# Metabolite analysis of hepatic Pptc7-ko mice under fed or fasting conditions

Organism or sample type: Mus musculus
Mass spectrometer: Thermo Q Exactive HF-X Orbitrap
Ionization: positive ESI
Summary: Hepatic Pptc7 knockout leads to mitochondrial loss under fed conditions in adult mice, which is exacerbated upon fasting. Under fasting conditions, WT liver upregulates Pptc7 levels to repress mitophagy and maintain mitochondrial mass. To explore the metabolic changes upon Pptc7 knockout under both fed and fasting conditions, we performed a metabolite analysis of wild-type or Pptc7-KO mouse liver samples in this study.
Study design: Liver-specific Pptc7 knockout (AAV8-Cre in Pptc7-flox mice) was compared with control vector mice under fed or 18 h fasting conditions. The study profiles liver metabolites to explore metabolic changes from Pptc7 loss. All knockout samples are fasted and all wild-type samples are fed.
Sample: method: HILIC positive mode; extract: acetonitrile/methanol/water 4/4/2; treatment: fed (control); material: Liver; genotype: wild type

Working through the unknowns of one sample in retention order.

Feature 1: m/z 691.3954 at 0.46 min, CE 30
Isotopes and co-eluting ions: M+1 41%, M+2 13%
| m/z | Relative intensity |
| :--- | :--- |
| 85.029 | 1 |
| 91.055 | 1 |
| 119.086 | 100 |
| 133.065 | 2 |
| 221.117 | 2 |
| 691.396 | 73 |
Tentative composition C40H60KO7+. Another ion of the same compound would help confirm this. Confidence 0.75.
Annotated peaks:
  m/z 691.396 C40H60KO7+ precursor
  m/z 119.086 C9H11+

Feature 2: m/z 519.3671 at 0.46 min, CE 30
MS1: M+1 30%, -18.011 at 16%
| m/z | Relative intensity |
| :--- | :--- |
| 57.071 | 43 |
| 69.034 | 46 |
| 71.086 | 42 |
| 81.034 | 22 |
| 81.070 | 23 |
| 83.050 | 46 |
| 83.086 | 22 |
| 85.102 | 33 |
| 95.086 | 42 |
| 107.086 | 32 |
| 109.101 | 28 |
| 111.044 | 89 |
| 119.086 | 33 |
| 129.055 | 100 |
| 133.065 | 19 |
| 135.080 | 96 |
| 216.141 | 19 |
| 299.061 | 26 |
Tentative composition C31H51O6+. Confidence 0.66.
Annotated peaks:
  m/z 135.080 C9H11O+
  m/z 133.065 C9H9O+
  m/z 129.055 C6H9O3+
  m/z 119.086 C9H11+
  m/z 111.044 C6H7O2+
  m/z 109.101 C8H13+
  m/z 107.086 C8H11+
  m/z 95.086 C7H11+
  m/z 85.102 C6H13+
  m/z 83.086 C6H11+
  m/z 83.050 C5H7O+
  m/z 81.070 C6H9+
  m/z 81.034 C5H5O+
  m/z 71.086 C5H11+
  m/z 69.034 C4H5O+
  m/z 57.071 C4H9+

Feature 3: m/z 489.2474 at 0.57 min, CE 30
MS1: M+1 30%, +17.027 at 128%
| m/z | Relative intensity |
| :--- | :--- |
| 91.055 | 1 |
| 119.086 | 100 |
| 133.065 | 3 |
Composition C27H37O8+; not identified further. Confidence 0.93.
Annotated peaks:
  m/z 119.086 C9H11+
